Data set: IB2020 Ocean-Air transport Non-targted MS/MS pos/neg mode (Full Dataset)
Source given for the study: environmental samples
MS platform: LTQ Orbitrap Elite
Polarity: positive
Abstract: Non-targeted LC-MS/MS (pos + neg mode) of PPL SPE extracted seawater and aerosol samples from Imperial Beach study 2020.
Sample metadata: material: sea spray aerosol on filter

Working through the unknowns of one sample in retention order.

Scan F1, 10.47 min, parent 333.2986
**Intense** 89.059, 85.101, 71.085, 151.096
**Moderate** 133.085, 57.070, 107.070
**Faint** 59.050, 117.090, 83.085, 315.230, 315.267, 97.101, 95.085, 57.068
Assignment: [M+H]+ of C19H40O4; a weak lead is 2-[2-(2-tridecoxyethoxy)ethoxy]ethanol, CCCCCCCCCCCCCOCCOCCOCCO or something close to it. Estimated probability 0.61.
Peaks: 57.070 C4H9+; 59.050 C3H7O+; 71.085 C5H11+; 83.085 C6H11+; 85.101 C6H13+; 95.085 C7H11+; 97.101 C7H13+; 107.070 C4H11O3+; 117.090 C6H13O2+; 151.096 C6H15O4+ (C13H26 lost)
Ranked candidates for C19H40O4 [M+H]+: 2-[2-(2-tridecoxyethoxy)ethoxy]ethanol, CCCCCCCCCCCCCOCCOCCOCCO: 0.61; 2-[2-[2-(11-methyldodecoxy)ethoxy]ethoxy]ethanol, CC(C)CCCCCCCCCCOCCOCCOCCO: 0.04; other: 0.35

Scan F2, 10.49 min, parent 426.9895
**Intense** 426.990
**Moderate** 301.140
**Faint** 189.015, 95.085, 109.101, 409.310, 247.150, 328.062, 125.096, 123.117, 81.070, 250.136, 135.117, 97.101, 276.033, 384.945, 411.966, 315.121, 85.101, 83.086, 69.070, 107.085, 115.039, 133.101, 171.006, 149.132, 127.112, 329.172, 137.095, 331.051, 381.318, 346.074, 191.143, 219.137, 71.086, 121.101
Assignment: Small ions: 137.095 C9H13O+, 135.117 C10H15+, 133.101 C10H13+, 127.112 C8H15O+, 125.096 C8H13O+, 123.117 C9H15+, 121.101 C9H13+, 115.039 C5H7O3+, 109.101 C8H13+, 107.085 C8H11+, 97.101 C7H13+, 95.085 C7H11+, 85.101 C6H13+, 83.086 C6H11+, 81.070 C6H9+, 71.086 C5H11+. No confident formula. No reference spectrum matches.

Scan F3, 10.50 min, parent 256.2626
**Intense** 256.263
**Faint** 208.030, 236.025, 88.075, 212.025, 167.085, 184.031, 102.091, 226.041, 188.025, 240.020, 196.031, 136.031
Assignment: Ion formula probably C16H34NO+. A better scan would help confirm this.

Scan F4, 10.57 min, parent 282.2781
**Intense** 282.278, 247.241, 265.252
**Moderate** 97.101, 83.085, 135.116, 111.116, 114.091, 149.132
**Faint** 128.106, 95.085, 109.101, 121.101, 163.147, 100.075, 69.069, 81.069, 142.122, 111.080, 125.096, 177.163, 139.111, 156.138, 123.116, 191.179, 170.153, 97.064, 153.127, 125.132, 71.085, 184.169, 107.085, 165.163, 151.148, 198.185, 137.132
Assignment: A weak lead: FA 18:1 amide, C18H35NO, [M+H]+. Estimated probability 0.51.
Peaks: 69.069 C5H9+; 71.085 C5H11+; 81.069 C6H9+; 83.085 C6H11+ (C12H25NO lost); 95.085 C7H11+ (C11H25NO lost); 97.064 C6H9O+ (C12H27N lost); 97.101 C7H13+ (C11H23NO lost); 100.075 C5H10NO+ (C13H26 lost); 107.085 C8H11+ (C10H25NO lost); 109.101 C8H13+ (C10H23NO lost); 111.080 C7H11O+ (C11H25N lost); 111.116 C8H15+ (C10H21NO lost); 114.091 C6H12NO+ (C12H24 lost); 121.101 C9H13+ (C9H23NO lost); 123.116 C9H15+ (C9H21NO lost); 125.096 C8H13O+ (C10H23N lost); 125.132 C9H17+ (C9H19NO lost); 128.106 C7H14NO+ (C11H22 lost); 135.116 C10H15+ (C8H21NO lost); 137.132 C10H17+ (C8H19NO lost); 139.111 C9H15O+ (C9H21N lost); 142.122 C8H16NO+ (C10H20 lost); 149.132 C11H17+ (C7H19NO lost); 151.148 C11H19+ (C7H17NO lost); 153.127 C10H17O+ (C8H19N lost); 156.138 C9H18NO+ (C9H18 lost); 165.163 C12H21+ (C6H15NO lost); 170.153 C10H20NO+ (C8H16 lost); 184.169 C11H22NO+ (C7H14 lost); 198.185 C12H24NO+ (C6H12 lost); 247.241 C18H31+ (H2O + NH3 lost); 265.252 C18H33O+ (NH3 lost); 282.278 precursor

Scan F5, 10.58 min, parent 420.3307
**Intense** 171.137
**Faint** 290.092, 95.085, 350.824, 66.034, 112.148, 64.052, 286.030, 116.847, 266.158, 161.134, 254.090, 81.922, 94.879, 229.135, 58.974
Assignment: Ion formula probably C22H46NO6+. Estimated probability 0.71.
Peaks: 95.085 C7H11+; 171.137 C10H19O2+; 266.158 C11H24NO6+ (C11H22 lost)

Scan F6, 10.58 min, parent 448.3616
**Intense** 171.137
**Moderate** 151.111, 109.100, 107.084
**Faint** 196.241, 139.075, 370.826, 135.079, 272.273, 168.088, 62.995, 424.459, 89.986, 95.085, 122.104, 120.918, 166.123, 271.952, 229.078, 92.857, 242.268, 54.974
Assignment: Ion formula probably C24H50NO6+. Estimated probability 0.90.
Peaks: 95.085 C7H11+; 107.084 C8H11+; 109.100 C8H13+; 135.079 C9H11O+; 139.075 C8H11O2+; 151.111 C10H15O+; 171.137 C10H19O2+

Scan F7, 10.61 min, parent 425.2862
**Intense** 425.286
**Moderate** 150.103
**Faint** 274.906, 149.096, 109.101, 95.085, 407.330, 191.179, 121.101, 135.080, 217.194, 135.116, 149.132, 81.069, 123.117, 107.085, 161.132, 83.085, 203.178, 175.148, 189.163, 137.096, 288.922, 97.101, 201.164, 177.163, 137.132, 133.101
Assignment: [M+Na]+ of C22H42O6; a weak lead is Span 40, CCCCCCCCCCCCCCCC(=O)OCC(O)C1OCC(O)C1O or something close to it. A better scan would help confirm this. Estimated probability 0.54.
Peaks: 81.069 C6H9+; 83.085 C6H11+; 95.085 C7H11+; 97.101 C7H13+; 107.085 C8H11+; 109.101 C8H13+; 121.101 C9H13+; 123.117 C9H15+; 133.101 C10H13+; 135.080 C9H11O+; 135.116 C10H15+; 137.096 C9H13O+; 137.132 C10H17+; 149.096 C10H13O+; 149.132 C11H17+; 150.103 C10H14O+•; 161.132 C12H17+; 175.148 C13H19+; 177.163 C13H21+; 189.163 C14H21+; 191.179 C14H23+; 203.178 C15H23+; 217.194 C16H25+; 425.286 precursor
Ranked candidates for C22H42O6 [M+Na]+: Span 40, CCCCCCCCCCCCCCCC(=O)OCC(O)C1OCC(O)C1O: 0.54; other: 0.46

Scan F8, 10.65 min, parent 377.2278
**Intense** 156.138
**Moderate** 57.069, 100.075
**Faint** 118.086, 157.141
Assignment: Small ions: 156.138 C9H18NO+, 118.086 C5H12NO2+, 100.075 C5H10NO+, 57.069 C4H9+. Ranked ion formulas (unconfirmed): C17H33N2O7+ (score 0.19, explains 84%); C18H37N2O2S2+ (score 0.09, explains 84%). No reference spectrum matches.

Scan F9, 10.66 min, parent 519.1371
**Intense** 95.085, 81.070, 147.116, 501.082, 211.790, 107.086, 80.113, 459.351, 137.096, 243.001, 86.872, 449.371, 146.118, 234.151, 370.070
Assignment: Reads as siloxane background ion. A better scan would help confirm this. Estimated probability 0.93.

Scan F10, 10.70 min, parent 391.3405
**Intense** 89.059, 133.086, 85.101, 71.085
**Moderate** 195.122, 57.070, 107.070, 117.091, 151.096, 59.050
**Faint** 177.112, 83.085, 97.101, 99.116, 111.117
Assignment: [M+H]+ of C22H46O5; a weak lead is 2-[2-[2-(2-tetradecoxyethoxy)ethoxy]ethoxy]ethanol, CCCCCCCCCCCCCCOCCOCCOCCOCCO or something close to it. Likely class: Organooxygen compounds. Estimated probability 0.62.
Peaks: 57.070 C4H9+; 59.050 C3H7O+; 71.085 C5H11+; 83.085 C6H11+; 85.101 C6H13+; 97.101 C7H13+; 99.116 C7H15+; 107.070 C4H11O3+; 111.117 C8H15+; 117.091 C6H13O2+; 151.096 C6H15O4+; 195.122 C8H19O5+ (C14H28 lost)
Ranked candidates for C22H46O5 [M+H]+: 2-[2-[2-(2-tetradecoxyethoxy)ethoxy]ethoxy]ethanol, CCCCCCCCCCCCCCOCCOCCOCCOCCO: 0.62; other: 0.38

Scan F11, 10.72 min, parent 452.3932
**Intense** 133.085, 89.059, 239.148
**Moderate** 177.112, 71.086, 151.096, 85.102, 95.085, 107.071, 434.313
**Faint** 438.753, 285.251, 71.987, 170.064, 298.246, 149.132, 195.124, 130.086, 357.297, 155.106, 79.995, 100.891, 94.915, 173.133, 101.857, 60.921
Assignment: [M+NH4]+ of C24H50O6; probably CCCCCCCCCCCCCCOCCOCCOCCOCCOCCO or a near isomer. Likely class: Organooxygen compounds. Estimated probability 0.72.
Peaks: 71.086 C5H11+; 85.102 C6H13+; 95.085 C7H11+; 107.071 C4H11O3+; 149.132 C11H17+; 151.096 C6H15O4+; 155.106 C9H15O2+; 239.148 C10H23O6+
Ranked candidates for C24H50O6 [M+NH4]+: CCCCCCCCCCCCCCOCCOCCOCCOCCOCCO: 0.72; other: 0.28

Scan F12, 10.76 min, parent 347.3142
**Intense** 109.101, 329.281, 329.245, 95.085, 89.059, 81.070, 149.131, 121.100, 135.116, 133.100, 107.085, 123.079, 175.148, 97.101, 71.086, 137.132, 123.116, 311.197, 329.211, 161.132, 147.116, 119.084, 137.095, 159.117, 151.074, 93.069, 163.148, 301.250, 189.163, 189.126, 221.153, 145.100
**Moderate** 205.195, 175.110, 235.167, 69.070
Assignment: Ion C20H43O4+, likely [M+H]+ of C20H42O4; structure open. Estimated probability 0.78.
Peaks: 69.070 C5H9+; 71.086 C5H11+; 81.070 C6H9+; 93.069 C7H9+; 95.085 C7H11+; 97.101 C7H13+; 107.085 C8H11+; 109.101 C8H13+; 119.084 C9H11+; 121.100 C9H13+; 123.079 C8H11O+; 123.116 C9H15+; 133.100 C10H13+; 135.116 C10H15+; 137.095 C9H13O+; 137.132 C10H17+; 147.116 C11H15+; 149.131 C11H17+ (C9H26O4 lost); 161.132 C12H17+ (C8H26O4 lost); 163.148 C12H19+ (C8H24O4 lost); 175.148 C13H19+ (C7H24O4 lost); 189.163 C14H21+ (C6H22O4 lost)
Ranked candidates for C20H42O4 [M+H]+: 2-[2-(2-tetradecoxyethoxy)ethoxy]ethanol, CCCCCCCCCCCCCCOCCOCCOCCO: 0.20; other: 0.80

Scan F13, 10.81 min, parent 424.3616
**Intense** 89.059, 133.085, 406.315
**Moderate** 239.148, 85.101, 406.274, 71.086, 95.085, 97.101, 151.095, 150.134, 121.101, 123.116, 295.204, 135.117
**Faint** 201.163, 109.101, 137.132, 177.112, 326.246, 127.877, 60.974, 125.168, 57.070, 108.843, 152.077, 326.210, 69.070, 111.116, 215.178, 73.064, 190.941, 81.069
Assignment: [M+NH4]+ of C22H46O6; a weak lead is Laureth-5, CCCCCCCCCCCCOCCOCCOCCOCCOCCO or something close to it. Estimated probability 0.64.
Peaks: 57.070 C4H9+; 69.070 C5H9+; 71.086 C5H11+; 73.064 C4H9O+; 81.069 C6H9+; 85.101 C6H13+; 95.085 C7H11+; 97.101 C7H13+; 109.101 C8H13+; 111.116 C8H15+; 121.101 C9H13+; 123.116 C9H15+; 135.117 C10H15+; 137.132 C10H17+; 151.095 C6H15O4+; 201.163 C15H21+; 215.178 C16H23+; 239.148 C10H23O6+ (C12H27N lost)
Ranked candidates for C22H46O6 [M+NH4]+: Laureth-5, CCCCCCCCCCCCOCCOCCOCCOCCOCCO: 0.45; CCCCCCCC(CCCC)OCCOCCOCCOCCOCCO: 0.06; CCCCCCCCCCCCC(O)COCCOCCOCCOCCO: 0.05; CCCCCCCCC(CC)COCCOCCOCCOCCOCCO: 0.03; other: 0.41

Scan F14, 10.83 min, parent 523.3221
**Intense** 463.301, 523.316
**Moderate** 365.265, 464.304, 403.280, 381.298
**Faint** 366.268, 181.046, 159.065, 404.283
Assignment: Neutral losses: C2H4O2 to 463.301. Small ions: 159.065 C7H11O4+. No confident formula. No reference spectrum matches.

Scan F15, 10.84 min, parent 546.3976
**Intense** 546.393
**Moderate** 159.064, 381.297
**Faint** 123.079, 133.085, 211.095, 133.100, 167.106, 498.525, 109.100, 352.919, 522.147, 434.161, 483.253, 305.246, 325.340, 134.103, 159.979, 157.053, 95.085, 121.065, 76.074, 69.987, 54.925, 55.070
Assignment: Small ions: 133.085 C6H13O3+, 121.065 C8H9O+, 109.100 C8H13+. Possible markers: 133.085 (polyethylene glycol unit). No confident formula. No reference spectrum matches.

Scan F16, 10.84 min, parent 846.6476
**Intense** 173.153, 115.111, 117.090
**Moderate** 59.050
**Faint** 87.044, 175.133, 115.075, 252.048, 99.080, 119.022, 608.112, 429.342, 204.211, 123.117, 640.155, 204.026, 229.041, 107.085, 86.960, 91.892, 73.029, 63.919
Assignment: Ion C43H92NO14+, likely [M+NH4]+ of C43H88O14; structure open. Estimated probability 0.79.
Peaks: 59.050 C3H7O+; 73.029 C3H5O2+; 87.044 C4H7O2+; 99.080 C6H11O+; 107.085 C8H11+; 115.075 C6H11O2+; 115.111 C7H15O+; 117.090 C6H13O2+; 123.117 C9H15+; 173.153 C10H21O2+; 175.133 C9H19O3+
Ranked candidates for C43H88O14 [M+NH4]+: CCCCOCC(C)OCC(C)OCC(C)OCC(C)OCC(C)OCC(C)OCC(C)OCC(C)OCC(C)OCC(C)OCC(C)OCC(C)OCC(C)O (in silico): 0.17; CCCCOC(C)COC(C)COC(C)COC(C)COC(C)COC(C)COC(C)COC(C)COC(C)COC(C)COC(C)COC(C)COC(C)CO: 0.09; other: 0.74
